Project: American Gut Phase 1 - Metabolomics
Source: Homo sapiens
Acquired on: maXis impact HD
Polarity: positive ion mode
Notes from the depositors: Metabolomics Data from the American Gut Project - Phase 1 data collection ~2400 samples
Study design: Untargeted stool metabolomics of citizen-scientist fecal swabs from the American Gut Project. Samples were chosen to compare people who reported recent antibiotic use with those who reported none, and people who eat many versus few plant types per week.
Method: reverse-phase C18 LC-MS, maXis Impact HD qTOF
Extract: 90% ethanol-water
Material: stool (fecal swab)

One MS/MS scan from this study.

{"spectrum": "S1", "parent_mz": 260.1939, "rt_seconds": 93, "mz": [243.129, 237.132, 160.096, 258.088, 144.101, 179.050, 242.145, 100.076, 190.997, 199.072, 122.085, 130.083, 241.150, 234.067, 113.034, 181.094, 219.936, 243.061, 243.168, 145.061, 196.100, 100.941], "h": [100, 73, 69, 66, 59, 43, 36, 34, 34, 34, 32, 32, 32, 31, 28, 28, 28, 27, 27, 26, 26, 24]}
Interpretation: Mass differences fit NH3 to 243.168.
